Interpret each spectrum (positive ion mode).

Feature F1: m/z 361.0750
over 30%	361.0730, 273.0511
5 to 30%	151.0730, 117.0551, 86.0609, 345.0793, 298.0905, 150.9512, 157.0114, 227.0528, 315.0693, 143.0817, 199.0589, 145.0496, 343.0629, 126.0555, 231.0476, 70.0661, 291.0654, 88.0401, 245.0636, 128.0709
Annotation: Fragments with one fitting formula: 128.0709 C6H10NO2+, 126.0555 C6H8NO2+, 117.0551 C5H9O3+, 88.0401 C3H6NO2+, 86.0609 C4H8NO+. It comes off at 1.6 min.

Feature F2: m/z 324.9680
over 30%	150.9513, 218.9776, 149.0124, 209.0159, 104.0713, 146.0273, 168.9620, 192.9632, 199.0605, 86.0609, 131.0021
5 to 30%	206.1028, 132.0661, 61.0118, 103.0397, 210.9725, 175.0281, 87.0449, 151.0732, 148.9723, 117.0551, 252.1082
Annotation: Fragments with one fitting formula: 117.0551 C5H9O3+, 104.0713 C4H10NO2+, 103.0397 C4H7O3+, 87.0449 C4H7O2+, 86.0609 C4H8NO+. It comes off at 1.6 min.

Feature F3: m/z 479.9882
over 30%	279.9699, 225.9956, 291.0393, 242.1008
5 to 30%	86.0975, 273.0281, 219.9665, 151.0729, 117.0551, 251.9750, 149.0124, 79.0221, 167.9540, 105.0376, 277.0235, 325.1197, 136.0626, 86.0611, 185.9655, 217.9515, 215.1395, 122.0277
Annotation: Fragments with one fitting formula: 117.0551 C5H9O3+, 86.0975 C5H12N+, 86.0611 C4H8NO+. Commonly read as 86.0975 (leucine or isoleucine immonium), though other structures fit. It comes off at 1.6 min.

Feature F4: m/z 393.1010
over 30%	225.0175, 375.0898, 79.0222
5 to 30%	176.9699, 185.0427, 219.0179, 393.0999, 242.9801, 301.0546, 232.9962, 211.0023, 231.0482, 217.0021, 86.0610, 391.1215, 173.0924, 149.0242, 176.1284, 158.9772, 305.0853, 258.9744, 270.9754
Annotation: Losses from the precursor: C6H10O5 to 231.0482. Fragments with one fitting formula: 173.0924 C7H13N2O3+, 86.0610 C4H8NO+. It comes off at 1.6 min.

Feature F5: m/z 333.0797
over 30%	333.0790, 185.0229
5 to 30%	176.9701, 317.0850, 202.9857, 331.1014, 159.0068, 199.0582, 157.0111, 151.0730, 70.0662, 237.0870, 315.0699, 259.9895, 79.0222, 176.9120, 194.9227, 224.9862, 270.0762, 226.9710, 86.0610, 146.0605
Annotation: Losses from the precursor: H2O to 315.0699. Fragments with one fitting formula: 86.0610 C4H8NO+. It comes off at 1.6 min.

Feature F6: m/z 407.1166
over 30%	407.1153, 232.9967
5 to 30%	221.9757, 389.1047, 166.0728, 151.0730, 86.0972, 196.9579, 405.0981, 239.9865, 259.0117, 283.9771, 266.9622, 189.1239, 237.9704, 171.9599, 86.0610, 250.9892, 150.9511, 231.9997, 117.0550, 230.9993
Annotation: Fragments with one fitting formula: 166.0728 C6H8N5O+, 117.0550 C5H9O3+, 86.0972 C5H12N+, 86.0610 C4H8NO+. Commonly read as 86.0972 (leucine or isoleucine immonium), though other structures fit. It comes off at 1.6 min.

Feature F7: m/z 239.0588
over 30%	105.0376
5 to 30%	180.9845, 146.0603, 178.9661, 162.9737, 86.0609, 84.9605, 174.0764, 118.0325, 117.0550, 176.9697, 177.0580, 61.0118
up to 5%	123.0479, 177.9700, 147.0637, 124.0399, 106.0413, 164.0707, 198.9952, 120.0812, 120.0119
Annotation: Fragments with one fitting formula: 117.0550 C5H9O3+, 86.0609 C4H8NO+. It comes off at 1.6 min.

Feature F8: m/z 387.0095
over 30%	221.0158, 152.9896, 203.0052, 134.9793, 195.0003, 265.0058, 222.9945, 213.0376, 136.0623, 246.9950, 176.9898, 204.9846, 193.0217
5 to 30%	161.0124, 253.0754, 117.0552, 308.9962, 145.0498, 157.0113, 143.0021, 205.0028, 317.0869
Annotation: Fragments with one fitting formula: 117.0552 C5H9O3+. It comes off at 1.6 min.

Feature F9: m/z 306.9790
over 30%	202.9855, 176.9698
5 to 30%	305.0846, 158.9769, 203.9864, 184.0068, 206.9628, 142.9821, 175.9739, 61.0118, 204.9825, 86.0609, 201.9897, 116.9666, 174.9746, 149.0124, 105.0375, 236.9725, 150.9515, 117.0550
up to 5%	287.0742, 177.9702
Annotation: Fragments with one fitting formula: 86.0609 C4H8NO+. It comes off at 1.6 min.

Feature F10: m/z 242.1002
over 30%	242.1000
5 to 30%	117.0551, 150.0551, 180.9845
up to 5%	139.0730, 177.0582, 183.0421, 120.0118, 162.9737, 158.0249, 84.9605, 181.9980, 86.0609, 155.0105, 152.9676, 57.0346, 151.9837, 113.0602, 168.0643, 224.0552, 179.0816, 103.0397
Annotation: Ion formula C9H17NNaO5+; adduct and structure open. This ion alone may not settle the call. It comes off at 1.6 min.

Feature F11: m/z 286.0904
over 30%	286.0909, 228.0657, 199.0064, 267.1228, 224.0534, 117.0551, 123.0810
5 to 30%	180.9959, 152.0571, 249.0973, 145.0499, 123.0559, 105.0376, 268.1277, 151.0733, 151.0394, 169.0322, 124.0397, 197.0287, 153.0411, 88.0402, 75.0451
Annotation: Fragments with one fitting formula: 124.0397 C6H6NO2+, 123.0559 C6H7N2O+, 117.0551 C5H9O3+, 88.0402 C3H6NO2+. It comes off at 1.6 min.

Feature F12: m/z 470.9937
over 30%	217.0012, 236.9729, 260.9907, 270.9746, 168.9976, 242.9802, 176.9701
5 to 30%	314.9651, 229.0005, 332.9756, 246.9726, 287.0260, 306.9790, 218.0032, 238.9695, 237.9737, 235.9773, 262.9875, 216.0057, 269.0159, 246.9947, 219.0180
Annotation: No annotation. It comes off at 1.6 min.

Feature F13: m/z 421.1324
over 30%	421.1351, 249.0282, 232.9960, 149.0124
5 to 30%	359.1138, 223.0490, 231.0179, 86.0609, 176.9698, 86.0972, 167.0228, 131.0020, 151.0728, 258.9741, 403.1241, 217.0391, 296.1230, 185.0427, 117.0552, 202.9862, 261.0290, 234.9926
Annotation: Likely metal adduct ion. Estimated probability 0.53. It comes off at 1.6 min.

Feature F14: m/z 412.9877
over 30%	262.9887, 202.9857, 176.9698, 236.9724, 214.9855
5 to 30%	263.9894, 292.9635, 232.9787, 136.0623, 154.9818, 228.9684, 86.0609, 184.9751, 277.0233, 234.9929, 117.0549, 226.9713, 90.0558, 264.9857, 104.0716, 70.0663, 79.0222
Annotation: Fragments with one fitting formula: 117.0549 C5H9O3+, 104.0716 C4H10NO2+, 90.0558 C3H8NO2+, 86.0609 C4H8NO+. It comes off at 1.6 min.

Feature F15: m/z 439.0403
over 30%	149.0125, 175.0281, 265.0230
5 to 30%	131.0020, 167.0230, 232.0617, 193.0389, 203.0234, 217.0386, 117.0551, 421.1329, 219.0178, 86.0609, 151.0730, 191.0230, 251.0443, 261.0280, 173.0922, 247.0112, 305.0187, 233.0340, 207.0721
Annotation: Fragments with one fitting formula: 173.0922 C7H13N2O3+, 117.0551 C5H9O3+, 86.0609 C4H8NO+. It comes off at 1.6 min.

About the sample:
Species: Fusarium fujikuroi
MS platform: Q Exactive
Medium: high-nitrogen ICI medium (60 mM NH4NO3)
Material: culture extract
Treatment: unconditioned medium control
Study: Fusarium
Repository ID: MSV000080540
